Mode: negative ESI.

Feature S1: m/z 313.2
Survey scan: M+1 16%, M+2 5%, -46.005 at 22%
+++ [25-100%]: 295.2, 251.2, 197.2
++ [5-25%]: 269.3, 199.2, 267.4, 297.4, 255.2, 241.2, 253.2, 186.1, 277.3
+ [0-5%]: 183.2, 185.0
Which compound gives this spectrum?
Ion formula probably C18H33O4-. The call may need more than this one scan. Elutes at 85.2 min. CE 35.

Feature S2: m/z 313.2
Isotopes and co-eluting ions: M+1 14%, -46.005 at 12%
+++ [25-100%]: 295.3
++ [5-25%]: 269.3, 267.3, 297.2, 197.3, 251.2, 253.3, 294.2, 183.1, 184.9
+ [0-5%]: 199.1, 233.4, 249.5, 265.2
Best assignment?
Ion formula probably C18H33O4-. The call may need more than this one scan. Elutes at 84.7 min. CE 35.

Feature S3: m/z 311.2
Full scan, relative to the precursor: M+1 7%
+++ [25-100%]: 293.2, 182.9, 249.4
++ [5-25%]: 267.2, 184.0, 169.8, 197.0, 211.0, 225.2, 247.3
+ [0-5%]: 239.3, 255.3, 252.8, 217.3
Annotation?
Ion formula probably C17H27O3S-. The call may need more than this one scan. Elutes at 85.2 min. CE 35.

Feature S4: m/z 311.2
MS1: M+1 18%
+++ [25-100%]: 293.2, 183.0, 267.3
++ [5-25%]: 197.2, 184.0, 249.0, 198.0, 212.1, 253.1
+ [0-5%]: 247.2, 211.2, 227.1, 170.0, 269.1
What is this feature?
Ion formula probably C17H27O3S-. The call may need more than this one scan. Elutes at 84.2 min. CE 35.

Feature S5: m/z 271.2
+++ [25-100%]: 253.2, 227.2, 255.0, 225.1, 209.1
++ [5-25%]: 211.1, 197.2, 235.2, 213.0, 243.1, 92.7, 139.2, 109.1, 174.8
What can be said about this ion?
Ion formula probably C16H31O3-. A better scan would help confirm this. Elutes at 86.1 min. CE 35.

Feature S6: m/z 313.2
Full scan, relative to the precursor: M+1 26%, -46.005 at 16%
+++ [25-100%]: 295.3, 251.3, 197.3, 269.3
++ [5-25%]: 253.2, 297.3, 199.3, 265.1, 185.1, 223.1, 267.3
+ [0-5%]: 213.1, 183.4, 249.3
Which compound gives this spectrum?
Ion formula probably C18H33O4-. The call may need more than this one scan. Elutes at 86.1 min. CE 35.

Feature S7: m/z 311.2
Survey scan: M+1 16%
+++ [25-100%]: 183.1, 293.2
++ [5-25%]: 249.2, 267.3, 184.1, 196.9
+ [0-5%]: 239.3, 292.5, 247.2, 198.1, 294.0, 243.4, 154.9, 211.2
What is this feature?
Ion formula probably C17H27O3S-. The call may need more than this one scan. Elutes at 85.8 min. CE 35.

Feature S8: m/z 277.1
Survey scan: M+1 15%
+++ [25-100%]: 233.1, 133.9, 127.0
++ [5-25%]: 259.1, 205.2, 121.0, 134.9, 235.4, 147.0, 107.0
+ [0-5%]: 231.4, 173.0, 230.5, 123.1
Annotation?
Ion formula probably C16H21O4-. The call may need more than this one scan. Elutes at 84.9 min. CE 35.

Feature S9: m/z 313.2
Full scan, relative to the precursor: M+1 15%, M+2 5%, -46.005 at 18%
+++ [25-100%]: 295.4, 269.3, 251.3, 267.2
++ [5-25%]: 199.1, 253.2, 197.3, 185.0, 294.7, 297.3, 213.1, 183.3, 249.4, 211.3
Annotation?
Ion formula probably C18H33O4-. The call may need more than this one scan. Elutes at 84.6 min. CE 35.

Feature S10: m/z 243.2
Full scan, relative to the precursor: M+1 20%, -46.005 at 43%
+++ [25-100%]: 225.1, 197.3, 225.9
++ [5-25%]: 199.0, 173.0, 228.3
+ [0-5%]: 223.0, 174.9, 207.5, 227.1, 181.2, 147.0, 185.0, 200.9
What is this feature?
Ion formula probably C14H27O3-. The call may need more than this one scan. Elutes at 84.1 min. CE 35.

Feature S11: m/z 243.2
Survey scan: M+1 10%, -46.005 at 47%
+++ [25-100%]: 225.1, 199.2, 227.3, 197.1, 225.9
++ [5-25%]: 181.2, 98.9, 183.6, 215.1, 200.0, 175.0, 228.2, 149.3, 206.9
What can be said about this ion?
Ion formula probably C14H27O3-. The call may need more than this one scan. Elutes at 85.6 min. CE 35.

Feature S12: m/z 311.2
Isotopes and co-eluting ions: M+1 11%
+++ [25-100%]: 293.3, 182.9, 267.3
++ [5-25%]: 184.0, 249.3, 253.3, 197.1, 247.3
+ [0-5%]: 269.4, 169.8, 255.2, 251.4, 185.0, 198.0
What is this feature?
Ion formula probably C17H27O3S-. The call may need more than this one scan. Elutes at 84.3 min. CE 35.

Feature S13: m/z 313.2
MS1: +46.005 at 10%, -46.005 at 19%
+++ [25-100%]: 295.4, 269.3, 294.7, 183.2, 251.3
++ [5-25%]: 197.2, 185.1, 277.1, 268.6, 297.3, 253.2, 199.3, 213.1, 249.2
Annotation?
Ion formula probably C18H33O4-. The call may need more than this one scan. Elutes at 84.1 min. CE 35.

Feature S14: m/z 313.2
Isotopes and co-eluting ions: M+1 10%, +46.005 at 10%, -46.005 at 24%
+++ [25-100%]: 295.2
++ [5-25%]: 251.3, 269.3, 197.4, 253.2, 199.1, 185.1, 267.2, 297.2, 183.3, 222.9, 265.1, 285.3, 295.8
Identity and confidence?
Ion formula probably C18H33O4-. The call may need more than this one scan. Elutes at 85.6 min. CE 35.

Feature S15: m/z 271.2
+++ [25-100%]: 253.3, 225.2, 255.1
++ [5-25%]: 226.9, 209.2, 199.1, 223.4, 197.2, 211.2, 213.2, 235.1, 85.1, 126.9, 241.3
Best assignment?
Ion formula probably C16H31O3-. The call may need more than this one scan. Elutes at 85.0 min. CE 35.

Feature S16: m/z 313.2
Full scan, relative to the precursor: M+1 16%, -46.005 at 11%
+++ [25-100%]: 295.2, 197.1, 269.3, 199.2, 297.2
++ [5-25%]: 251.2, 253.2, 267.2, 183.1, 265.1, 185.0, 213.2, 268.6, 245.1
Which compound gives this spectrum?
Ion formula probably C18H33O4-. The call may need more than this one scan. Elutes at 86.1 min. CE 35.

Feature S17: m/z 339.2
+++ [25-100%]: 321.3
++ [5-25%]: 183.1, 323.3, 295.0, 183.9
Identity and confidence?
Ion formula probably C19H31O3S-. The call may need more than this one scan. The spectrum may be mixed. Elutes at 85.9 min. CE 35.

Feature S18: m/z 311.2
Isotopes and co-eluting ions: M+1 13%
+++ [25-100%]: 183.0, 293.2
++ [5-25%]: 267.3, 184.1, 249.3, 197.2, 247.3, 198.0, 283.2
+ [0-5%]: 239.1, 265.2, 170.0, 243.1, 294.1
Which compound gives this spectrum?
Ion formula probably C17H27O3S-. The call may need more than this one scan. Elutes at 84.8 min. CE 35.

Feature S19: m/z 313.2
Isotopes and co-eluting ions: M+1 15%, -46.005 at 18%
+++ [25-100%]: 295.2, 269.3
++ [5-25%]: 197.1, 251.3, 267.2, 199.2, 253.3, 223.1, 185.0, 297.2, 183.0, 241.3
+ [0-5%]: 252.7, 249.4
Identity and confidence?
Ion formula probably C18H33O4-. The call may need more than this one scan. Elutes at 85.6 min. CE 35.

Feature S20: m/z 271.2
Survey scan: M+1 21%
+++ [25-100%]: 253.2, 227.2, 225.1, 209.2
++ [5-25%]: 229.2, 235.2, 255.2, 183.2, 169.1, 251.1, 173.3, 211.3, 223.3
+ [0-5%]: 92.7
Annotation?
Ion formula probably C16H31O3-. The call may need more than this one scan. Elutes at 86.0 min. CE 35.

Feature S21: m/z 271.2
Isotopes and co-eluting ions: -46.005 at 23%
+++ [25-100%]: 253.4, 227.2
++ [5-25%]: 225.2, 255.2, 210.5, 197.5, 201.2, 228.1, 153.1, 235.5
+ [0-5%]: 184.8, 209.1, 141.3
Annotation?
Ion formula probably C16H31O3-. The call may need more than this one scan. Elutes at 84.3 min. CE 35.

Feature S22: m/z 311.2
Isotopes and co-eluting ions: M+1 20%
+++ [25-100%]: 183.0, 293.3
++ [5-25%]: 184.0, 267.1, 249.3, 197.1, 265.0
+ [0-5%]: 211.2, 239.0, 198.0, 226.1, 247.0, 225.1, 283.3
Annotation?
Ion formula probably C17H27O3S-. The call may need more than this one scan. Elutes at 85.7 min. CE 35.

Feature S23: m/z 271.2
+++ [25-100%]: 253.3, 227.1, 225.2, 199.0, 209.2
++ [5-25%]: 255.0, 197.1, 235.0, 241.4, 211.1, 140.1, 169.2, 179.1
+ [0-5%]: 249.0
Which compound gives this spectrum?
Ion formula probably C16H31O3-. The call may need more than this one scan. Elutes at 85.6 min. CE 35.

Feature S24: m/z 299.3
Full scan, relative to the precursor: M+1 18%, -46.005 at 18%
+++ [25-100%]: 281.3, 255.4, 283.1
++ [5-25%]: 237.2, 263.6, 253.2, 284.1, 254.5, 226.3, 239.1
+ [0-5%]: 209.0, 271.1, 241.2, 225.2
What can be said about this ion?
Ion formula probably C18H35O3-. The call may need more than this one scan. Elutes at 85.6 min. CE 35.

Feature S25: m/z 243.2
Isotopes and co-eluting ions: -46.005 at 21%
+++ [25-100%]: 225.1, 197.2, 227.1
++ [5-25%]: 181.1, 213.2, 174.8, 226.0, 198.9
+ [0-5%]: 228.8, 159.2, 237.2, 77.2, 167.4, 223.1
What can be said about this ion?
Ion formula probably C14H27O3-. The call may need more than this one scan. Elutes at 85.1 min. CE 35.

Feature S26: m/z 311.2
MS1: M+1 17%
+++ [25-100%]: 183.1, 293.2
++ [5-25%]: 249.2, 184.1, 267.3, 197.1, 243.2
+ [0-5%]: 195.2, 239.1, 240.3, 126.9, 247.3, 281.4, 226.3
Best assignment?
Ion formula probably C17H27O3S-. The call may need more than this one scan. Elutes at 84.8 min. CE 35.

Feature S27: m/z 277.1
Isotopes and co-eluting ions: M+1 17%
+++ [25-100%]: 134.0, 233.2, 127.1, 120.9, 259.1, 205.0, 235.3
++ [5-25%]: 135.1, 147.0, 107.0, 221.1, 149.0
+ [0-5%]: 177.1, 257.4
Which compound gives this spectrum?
Ion formula probably C16H21O4-. The call may need more than this one scan. Elutes at 84.8 min. CE 35.

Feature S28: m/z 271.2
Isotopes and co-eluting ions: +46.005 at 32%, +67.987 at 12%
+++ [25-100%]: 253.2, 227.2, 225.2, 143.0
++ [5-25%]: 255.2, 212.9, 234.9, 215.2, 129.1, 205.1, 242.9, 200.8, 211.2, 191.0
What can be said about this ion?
Ion formula probably C16H31O3-. The call may need more than this one scan. Elutes at 85.5 min. CE 35.

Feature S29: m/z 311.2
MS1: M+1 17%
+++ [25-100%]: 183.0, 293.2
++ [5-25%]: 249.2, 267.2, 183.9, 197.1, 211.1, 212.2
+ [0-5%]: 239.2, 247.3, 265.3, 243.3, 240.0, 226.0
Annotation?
Ion formula probably C17H27O3S-. The call may need more than this one scan. Elutes at 85.2 min. CE 35.

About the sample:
Mass spectrometer: LTQ-FT (Thermo Fisher Scientific)
Sample metadata: blank or medium control
Project: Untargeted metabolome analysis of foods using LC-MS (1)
